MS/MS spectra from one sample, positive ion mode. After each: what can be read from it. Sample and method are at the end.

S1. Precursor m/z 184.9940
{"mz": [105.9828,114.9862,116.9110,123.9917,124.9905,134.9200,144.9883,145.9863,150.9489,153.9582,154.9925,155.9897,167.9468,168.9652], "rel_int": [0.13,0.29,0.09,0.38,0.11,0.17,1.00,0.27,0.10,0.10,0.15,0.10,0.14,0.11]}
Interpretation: Likely inorganic or metal-containing ion. Eluted at 42 s.

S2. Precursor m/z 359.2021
{"mz": [120.0386,134.0872,134.1018,161.0513,177.0871,178.0888,182.9996,191.0975,197.0134,207.0973,208.1019,281.1230,283.1514,357.1315], "rel_int": [0.09,0.08,0.04,0.04,1.00,0.17,0.07,0.07,0.07,0.73,0.11,0.27,0.37,0.06], "ann": ["","","","","","","","","","C7H15N2O5+","","C12H17N4O4+ loss of C2H10N2O","C11H19N6O3+ loss of C3H8O2",""]}
Interpretation: The ion is C14H27N6O5+. Likely class: Organonitrogen compounds. Eluted at 235 s.
Candidates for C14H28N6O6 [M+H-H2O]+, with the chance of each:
COCN(CO)c1nc(N(COC)COC)nc(N(COC)COC)n1, p=0.30
not listed, p=0.70

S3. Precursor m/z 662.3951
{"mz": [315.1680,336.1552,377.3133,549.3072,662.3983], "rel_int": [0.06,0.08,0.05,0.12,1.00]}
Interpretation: Tentatively Enniatin B, CC(C)C1OC(=O)C(C(C)C)N(C)C(=O)C(C(C)C)OC(=O)C(C(C)C)N(C)C(=O)C(C(C)C)OC(=O)C(C(C)C)N(C)C1=O (C33H57N3O9, [M+Na]+). Eluted at 459 s.
Candidates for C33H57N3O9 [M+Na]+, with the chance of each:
Enniatin B, CC(C)C1OC(=O)C(C(C)C)N(C)C(=O)C(C(C)C)OC(=O)C(C(C)C)N(C)C(=O)C(C(C)C)OC(=O)C(C(C)C)N(C)C1=O, p=0.68
Cordycecin A, CC(C)CC1NC(=O)C(C(C)C)OC(=O)C(CC(C)C)NC(=O)C(C(C)C)OC(=O)C(CC(C)C)NC(=O)C(C(C)C)OC1=O, p=0.03
CCC(C)C1C(=O)OC(C(C)C)C(=O)N(C)C(C(C)CC)C(=O)OC(C(C)C)C(=O)N(C)C(C(C)CC)C(=O)OCC(=O)N1C, p=0.03
not listed, p=0.26

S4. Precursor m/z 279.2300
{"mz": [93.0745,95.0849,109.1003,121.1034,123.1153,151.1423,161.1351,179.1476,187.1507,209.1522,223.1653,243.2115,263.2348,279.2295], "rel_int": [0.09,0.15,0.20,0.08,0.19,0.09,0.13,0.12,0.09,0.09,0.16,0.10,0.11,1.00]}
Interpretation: Tentatively the lipid FA 18:3 (C18H30O2, [M+H]+). Eluted at 483 s.

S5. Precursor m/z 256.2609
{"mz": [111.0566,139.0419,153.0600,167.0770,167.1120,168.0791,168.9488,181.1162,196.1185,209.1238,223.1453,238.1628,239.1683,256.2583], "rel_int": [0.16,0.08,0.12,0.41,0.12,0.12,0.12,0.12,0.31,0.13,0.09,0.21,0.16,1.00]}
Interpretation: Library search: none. Formula: undetermined. Eluted at 497 s.

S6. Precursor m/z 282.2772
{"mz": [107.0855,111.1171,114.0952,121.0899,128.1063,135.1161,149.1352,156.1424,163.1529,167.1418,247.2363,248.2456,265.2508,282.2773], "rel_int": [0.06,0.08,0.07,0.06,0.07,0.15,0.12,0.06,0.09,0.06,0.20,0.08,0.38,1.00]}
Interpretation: Tentative composition C18H36NO+. This scan alone may not settle the call. Eluted at 504 s.

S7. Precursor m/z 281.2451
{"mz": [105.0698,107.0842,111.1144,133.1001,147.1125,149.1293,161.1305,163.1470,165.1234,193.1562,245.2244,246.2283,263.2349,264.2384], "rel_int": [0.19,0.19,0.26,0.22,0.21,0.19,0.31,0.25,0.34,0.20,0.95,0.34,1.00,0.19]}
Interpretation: Tentative composition C18H33O2+. Much of the strong signal is not assigned to this ion. Eluted at 508 s.

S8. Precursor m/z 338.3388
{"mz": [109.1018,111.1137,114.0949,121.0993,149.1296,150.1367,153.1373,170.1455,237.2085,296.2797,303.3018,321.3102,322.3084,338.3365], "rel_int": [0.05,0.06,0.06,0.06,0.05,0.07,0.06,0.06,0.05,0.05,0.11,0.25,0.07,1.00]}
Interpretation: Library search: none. Formula: undetermined. Neutral losses: NH3 to 321.3102, H2O + NH3 to 303.3018. Eluted at 582 s.

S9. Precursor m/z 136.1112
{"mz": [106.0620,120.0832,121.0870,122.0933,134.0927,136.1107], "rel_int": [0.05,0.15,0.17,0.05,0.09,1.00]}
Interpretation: The ion is C9H14N+. This scan alone may not settle the call. Eluted at 583 s.

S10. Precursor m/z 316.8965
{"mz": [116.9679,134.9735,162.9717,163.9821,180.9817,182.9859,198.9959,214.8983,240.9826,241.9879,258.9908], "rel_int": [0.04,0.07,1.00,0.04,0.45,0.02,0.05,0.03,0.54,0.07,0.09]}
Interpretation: Likely inorganic or metal-containing ion. Eluted at 619 s.

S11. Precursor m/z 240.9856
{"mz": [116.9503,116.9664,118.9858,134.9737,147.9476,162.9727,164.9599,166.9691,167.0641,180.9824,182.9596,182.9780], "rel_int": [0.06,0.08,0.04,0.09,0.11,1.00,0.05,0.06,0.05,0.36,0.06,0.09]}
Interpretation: Likely inorganic or metal-containing ion. Eluted at 638 s.

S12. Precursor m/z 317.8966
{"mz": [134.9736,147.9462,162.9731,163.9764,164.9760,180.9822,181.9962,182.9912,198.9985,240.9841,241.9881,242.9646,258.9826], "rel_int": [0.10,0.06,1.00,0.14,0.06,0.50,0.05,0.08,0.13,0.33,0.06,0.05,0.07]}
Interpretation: Likely inorganic or metal-containing ion. Eluted at 666 s.

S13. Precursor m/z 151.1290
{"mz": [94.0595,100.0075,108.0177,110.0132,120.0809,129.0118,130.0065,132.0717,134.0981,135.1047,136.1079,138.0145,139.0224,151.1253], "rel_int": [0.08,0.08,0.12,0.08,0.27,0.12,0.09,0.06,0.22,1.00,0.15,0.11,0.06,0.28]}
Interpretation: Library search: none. Formula: undetermined. Eluted at 710 s.

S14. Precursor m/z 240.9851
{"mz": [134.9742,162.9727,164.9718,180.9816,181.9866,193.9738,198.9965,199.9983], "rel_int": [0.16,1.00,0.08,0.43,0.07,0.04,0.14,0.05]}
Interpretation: Likely inorganic or metal-containing ion. Eluted at 747 s.

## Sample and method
Organism listed for the study: Fungi
Instrument: maXis
Study design: A collection of fungal isolates from varied environments profiled by LC-MS on a maXis instrument for the GNPS platform.
Method: maXis
Data set: Fungi Collection
